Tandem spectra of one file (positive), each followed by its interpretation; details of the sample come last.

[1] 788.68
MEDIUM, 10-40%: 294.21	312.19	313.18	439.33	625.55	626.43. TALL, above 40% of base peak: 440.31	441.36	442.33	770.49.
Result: Best ion formula, uncertain: C49H90NO6+. This scan alone may not settle the call. Elutes at 19.9 min.

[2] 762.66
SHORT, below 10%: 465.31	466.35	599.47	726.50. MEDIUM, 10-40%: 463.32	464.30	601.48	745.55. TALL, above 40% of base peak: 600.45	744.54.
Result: Best ion formula, uncertain: C47H88NO6+. This scan alone may not settle the call. Elutes at 19.8 min.

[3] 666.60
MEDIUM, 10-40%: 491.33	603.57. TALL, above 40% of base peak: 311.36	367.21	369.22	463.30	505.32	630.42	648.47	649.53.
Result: Best ion formula, uncertain: C41H80NO5+. This scan alone may not settle the call. Elutes at 17.7 min.

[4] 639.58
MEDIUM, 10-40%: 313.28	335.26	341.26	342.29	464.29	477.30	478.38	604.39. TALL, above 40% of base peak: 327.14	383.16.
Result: Best ion formula, uncertain: C39H76NO5+. What was isolated is the M+1 isotope of that ion. Elutes at 16.4 min.

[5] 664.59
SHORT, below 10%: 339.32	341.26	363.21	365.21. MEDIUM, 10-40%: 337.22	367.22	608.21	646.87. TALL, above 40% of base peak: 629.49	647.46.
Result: Best ion formula, uncertain: C41H78NO5+. This scan alone may not settle the call. Elutes at 18.1 min.

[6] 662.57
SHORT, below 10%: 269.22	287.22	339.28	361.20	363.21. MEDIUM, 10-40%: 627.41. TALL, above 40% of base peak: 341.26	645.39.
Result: Best ion formula, uncertain: C41H76NO5+. This scan alone may not settle the call. Elutes at 17.3 min.

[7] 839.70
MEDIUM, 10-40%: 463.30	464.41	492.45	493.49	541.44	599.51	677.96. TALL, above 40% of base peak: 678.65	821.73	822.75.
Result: Best ion formula, uncertain: C53H92NO6+. What was isolated is the M+1 isotope of that ion. Elutes at 20.3 min.

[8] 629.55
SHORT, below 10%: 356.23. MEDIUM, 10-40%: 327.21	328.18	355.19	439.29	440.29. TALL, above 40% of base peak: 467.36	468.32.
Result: Best ion formula, uncertain: C37H74NO6+. What was isolated is the M+1 isotope of that ion. Elutes at 18.3 min.

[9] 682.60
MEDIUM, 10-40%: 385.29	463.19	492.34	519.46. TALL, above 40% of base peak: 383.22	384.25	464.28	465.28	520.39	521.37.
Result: Best ion formula, uncertain: C41H80NO6+. This scan alone may not settle the call. Elutes at 18.3 min.

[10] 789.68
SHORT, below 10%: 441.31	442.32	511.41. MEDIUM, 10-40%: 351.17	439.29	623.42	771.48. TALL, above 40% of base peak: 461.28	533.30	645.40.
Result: Best ion formula, uncertain: C49H90NO6+. What was isolated is the M+1 isotope of that ion. Elutes at 20.0 min.

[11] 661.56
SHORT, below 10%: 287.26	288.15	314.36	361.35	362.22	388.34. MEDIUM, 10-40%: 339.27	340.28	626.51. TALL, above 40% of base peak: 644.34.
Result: Best ion formula, uncertain: C41H74NO5+. What was isolated is the M+1 isotope of that ion. Elutes at 16.3 min.

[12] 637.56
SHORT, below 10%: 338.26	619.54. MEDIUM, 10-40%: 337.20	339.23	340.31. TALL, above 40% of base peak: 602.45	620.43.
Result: Best ion formula, uncertain: C39H74NO5+. What was isolated is the M+1 isotope of that ion. Elutes at 16.3 min.

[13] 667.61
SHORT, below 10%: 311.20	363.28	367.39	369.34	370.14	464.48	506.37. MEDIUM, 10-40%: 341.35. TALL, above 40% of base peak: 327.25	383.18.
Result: Best ion formula, uncertain: C41H80NO5+. What was isolated is the M+1 isotope of that ion. Elutes at 17.9 min.

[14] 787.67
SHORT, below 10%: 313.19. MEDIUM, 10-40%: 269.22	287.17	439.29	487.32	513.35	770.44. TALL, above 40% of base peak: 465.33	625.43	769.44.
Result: Best ion formula, uncertain: C49H88NO6+. What was isolated is the M+1 isotope of that ion. Elutes at 20.4 min.

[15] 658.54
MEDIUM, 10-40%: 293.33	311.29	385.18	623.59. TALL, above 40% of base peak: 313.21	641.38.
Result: Best ion formula, uncertain: C41H72NO5+. This scan alone may not settle the call. Elutes at 15.7 min.

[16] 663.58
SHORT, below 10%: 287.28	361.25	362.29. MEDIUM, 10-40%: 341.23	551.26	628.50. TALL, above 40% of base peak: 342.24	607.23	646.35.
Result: Best ion formula, uncertain: C41H76NO5+. What was isolated is the M+1 isotope of that ion. Elutes at 17.4 min.

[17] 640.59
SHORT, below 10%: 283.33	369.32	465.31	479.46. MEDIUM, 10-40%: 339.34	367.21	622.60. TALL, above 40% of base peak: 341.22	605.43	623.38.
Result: Ion formula C39H78NO5+; adduct and structure open. This scan alone may not settle the call. Elutes at 18.9 min.

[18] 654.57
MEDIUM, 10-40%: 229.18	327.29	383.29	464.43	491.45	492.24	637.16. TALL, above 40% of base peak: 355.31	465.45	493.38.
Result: Best ion formula, uncertain: C39H76NO6+. Elutes at 16.7 min.

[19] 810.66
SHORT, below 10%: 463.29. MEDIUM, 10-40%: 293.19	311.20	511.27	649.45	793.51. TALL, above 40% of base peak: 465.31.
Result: Best ion formula, uncertain: C49H89NNaO6+. This ion alone may not settle the call. Elutes at 20.1 min.

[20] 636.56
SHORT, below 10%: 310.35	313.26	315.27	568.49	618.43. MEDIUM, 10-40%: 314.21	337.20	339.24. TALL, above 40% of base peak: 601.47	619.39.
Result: Best ion formula, uncertain: C39H74NO5+. This scan alone may not settle the call. Elutes at 16.2 min.

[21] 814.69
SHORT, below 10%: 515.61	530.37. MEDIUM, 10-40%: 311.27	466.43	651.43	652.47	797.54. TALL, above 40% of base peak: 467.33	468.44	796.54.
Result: Best ion formula, uncertain: C51H92NO6+. This scan alone may not settle the call. Elutes at 20.2 min.

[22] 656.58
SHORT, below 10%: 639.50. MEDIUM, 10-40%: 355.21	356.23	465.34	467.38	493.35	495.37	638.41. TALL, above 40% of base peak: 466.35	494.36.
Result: Best ion formula, uncertain: C39H78NO6+. This scan alone may not settle the call. Elutes at 18.2 min.

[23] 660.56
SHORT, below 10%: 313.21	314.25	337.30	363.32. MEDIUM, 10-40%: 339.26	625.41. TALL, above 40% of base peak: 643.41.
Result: Best ion formula, uncertain: C41H74NO5+. This scan alone may not settle the call. Elutes at 15.9 min.

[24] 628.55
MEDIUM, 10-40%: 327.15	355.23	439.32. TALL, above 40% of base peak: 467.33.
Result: Best ion formula, uncertain: C37H74NO6+. This scan alone may not settle the call. Elutes at 18.2 min.

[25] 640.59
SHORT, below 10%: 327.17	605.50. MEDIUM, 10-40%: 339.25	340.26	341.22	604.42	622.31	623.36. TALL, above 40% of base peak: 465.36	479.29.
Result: Best ion formula, uncertain: C39H78NO5+. This scan alone may not settle the call. Elutes at 17.6 min.

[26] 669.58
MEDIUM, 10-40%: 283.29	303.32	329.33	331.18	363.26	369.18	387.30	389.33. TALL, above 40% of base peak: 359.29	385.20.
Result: Best ion formula, uncertain: C39H77N2O6+. This ion alone may not settle the call. Elutes at 18.2 min.

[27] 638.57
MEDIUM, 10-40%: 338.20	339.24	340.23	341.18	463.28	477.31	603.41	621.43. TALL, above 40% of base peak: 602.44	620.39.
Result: Best ion formula, uncertain: C39H76NO5+. Elutes at 16.3 min.

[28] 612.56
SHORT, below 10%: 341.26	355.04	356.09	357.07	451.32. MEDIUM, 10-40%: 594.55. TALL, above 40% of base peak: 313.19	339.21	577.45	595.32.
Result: Best ion formula, uncertain: C37H74NO5+. This scan alone may not settle the call. Elutes at 17.4 min.

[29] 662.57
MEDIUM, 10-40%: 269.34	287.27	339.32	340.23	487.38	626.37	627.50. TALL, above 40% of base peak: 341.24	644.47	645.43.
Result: Best ion formula, uncertain: C41H76NO5+. Elutes at 16.1 min.

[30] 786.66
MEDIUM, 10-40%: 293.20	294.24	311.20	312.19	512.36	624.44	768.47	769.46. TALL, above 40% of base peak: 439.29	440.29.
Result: Best ion formula, uncertain: C47H89NNaO6+. This ion alone may not settle the call. Elutes at 20.2 min.

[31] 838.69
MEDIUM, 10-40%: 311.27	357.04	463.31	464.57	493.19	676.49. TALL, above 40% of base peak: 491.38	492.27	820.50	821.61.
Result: Best ion formula, uncertain: C53H92NO6+. This scan alone may not settle the call. Elutes at 20.1 min.

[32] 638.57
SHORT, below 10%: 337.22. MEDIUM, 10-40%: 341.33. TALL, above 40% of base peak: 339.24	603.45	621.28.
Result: Best ion formula, uncertain: C39H76NO5+. This scan alone may not settle the call. Elutes at 17.5 min.

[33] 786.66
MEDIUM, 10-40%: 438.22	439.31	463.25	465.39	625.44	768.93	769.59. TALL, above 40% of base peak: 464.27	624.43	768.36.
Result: Best ion formula, uncertain: C49H88NO6+. Elutes at 19.2 min.

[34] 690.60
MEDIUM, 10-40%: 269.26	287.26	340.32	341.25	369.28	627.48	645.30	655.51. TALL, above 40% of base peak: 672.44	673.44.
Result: Best ion formula, uncertain: C43H80NO5+. Elutes at 17.6 min.

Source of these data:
Organism: Mus musculus
Mass spectrometer: LTQ-FT Thermo Scientific
Treatment: fed normal chow diet
Method: phospholipid positive mode LC-MS, FT-ICR
Genotype: wild type
Material: hepatocyte lipid droplets
Data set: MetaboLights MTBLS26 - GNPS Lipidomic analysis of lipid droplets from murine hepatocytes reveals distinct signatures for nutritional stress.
Tags: murine
MassIVE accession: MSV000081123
